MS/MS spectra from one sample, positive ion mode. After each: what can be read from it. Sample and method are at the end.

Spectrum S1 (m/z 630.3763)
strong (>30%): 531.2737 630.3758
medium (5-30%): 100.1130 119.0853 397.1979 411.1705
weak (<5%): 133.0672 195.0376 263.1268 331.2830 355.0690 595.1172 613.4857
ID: Low-mass fragments fit 119.0853 C9H11+, 100.1130 C6H14N+. RT = 2.7 min

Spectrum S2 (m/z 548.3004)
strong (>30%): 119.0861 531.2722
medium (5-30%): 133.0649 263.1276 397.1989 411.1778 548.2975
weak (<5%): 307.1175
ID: C33H42NO6+; most likely C33H38O6 as [M+NH4]+. No structure assigned. RT = 2.2 min.
Peak formulas, by exact mass: 119.0861 = C9H11+; 133.0649 = C9H9O+; 263.1276 = C15H19O4+; 307.1175 = C16H19O6+; 397.1989 = C24H29O5+; 531.2722 = C33H39O6+ loss of NH3; 548.2975 = precursor

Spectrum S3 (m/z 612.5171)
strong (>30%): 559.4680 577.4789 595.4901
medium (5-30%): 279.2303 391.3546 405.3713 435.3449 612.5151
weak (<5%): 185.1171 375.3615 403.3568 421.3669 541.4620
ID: Tentative composition C36H70NO6+. Another ion of the same compound would help confirm this. RT = 2.4 min

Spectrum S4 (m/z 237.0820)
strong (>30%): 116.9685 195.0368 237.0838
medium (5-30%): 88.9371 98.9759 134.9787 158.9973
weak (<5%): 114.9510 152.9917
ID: Likely calcium adduct ion: CaC8H21O3S+. RT = 1.0 min

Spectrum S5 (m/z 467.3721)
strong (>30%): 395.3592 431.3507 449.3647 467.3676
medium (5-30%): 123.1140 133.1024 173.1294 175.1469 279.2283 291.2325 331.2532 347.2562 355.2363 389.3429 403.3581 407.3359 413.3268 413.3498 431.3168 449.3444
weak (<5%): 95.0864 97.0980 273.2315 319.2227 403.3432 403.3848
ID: Neutral losses: H2O to 449.3647, CH2O2 + H2O to 403.3581. Low-mass fragments fit 133.1024 C10H13+. RT = 1.2 min

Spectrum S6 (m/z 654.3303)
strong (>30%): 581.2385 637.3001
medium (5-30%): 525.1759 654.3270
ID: Tentative composition C33H54NO8P2+. A better scan would help confirm this. RT = 2.8 min

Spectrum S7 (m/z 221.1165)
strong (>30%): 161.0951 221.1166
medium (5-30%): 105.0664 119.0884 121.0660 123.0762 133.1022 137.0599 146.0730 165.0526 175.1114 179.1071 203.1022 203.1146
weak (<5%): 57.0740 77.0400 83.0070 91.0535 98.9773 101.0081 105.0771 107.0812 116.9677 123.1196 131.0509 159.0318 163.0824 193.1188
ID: The ion is C13H17O3+. A better scan would help confirm this. RT = 1.1 min

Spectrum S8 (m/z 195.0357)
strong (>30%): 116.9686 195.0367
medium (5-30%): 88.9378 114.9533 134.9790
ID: Likely inorganic or metal-containing ion. RT = 1.3 min

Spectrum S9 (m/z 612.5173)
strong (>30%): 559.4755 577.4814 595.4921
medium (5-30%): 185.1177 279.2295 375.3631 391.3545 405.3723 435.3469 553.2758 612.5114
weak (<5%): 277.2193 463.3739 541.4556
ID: C36H70NO6+; most likely C36H66O6 as [M+NH4]+. No structure assigned. RT = 2.2 min.
Peak formulas, by exact mass: 185.1177 = C10H17O3+; 375.3631 = C26H47O+; 405.3723 = C27H49O2+; 559.4755 = C36H63O4+ loss of 2 H2O + NH3; 577.4814 = C36H65O5+ loss of H2O + NH3; 595.4921 = C36H67O6+ loss of NH3

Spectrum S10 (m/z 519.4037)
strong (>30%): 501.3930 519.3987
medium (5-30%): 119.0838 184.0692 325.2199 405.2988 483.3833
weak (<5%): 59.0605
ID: Neutral losses: 2 H2O to 483.3833. Low-mass fragments fit 59.0605 C2H7N2+. RT = 1.3 min

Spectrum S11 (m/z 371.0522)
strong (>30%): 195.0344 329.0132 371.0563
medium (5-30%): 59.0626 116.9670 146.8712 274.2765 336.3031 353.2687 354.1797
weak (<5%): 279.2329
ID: Likely metal adduct ion. A better scan would help confirm this. RT = 1.2 min

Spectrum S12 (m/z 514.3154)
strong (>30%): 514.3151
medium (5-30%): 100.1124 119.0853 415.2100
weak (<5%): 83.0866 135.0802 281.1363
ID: Candidate ion formulas, none certain: C30H44NO6+ (84% of fragment height). Assuming C30H44NO6+: assigned ions: 415.2100 C24H31O6+, 135.0802 C9H11O+, 119.0853 C9H11+, 100.1124 C6H14N+, 83.0866 C6H11+. RT = 0.6 min

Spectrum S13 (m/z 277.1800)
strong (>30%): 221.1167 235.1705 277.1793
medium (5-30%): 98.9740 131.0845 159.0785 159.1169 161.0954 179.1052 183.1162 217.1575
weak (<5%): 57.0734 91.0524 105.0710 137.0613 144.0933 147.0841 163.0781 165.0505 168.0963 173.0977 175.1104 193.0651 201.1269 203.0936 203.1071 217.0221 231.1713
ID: C17H25O3+; most likely C17H24O3 as [M+H]+. No structure assigned. A better scan would help confirm this. RT = 1.0 min.
Structure candidates for C17H24O3 [M+H]+, most likely first: (2,6-ditert-butyl-4-formylphenyl) acetate, CC(=O)Oc1c(C(C)(C)C)cc(C=O)cc1C(C)(C)C 12%; CCCCC(=O)c1c(O)cc(O)c(CC=C(C)C)c1C 3%; (2,4-ditert-butyl-6-formylphenyl) acetate, CC(=O)Oc1c(C=O)cc(C(C)(C)C)cc1C(C)(C)C 3%; other 82%
Peak formulas, by exact mass: 105.0710 = C8H9+; 159.1169 = C12H15+; 161.0954 = C11H13O+; 173.0977 = C12H13O+; 183.1162 = C14H15+ loss of C3H10O3; 201.1269 = C14H17O+ loss of C3H8O2; 203.1071 = C13H15O2+ loss of C4H10O; 217.1575 = C15H21O+ loss of C2H4O2; 221.1167 = C13H17O3+ loss of C4H8; 235.1705 = C15H23O2+ loss of C2H2O; 277.1793 = precursor

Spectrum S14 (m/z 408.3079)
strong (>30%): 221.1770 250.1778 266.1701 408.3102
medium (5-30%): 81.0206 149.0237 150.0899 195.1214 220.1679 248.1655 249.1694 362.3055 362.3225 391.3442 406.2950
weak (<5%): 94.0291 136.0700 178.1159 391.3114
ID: The ion is C24H42NO4+. A better scan would help confirm this. RT = 3.1 min

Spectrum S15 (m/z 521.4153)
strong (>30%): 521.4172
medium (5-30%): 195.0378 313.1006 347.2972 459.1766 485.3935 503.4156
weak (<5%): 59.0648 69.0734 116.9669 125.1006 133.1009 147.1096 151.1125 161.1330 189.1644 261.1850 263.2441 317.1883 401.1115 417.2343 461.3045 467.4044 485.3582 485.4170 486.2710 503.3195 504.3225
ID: Low-mass fragments fit 161.1330 C12H17+, 133.1009 C10H13+. RT = 1.0 min

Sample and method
Organism: Homo sapiens
Material: fasted plasma
Method: positive mode QTOF
Clinical group: healthy control
Data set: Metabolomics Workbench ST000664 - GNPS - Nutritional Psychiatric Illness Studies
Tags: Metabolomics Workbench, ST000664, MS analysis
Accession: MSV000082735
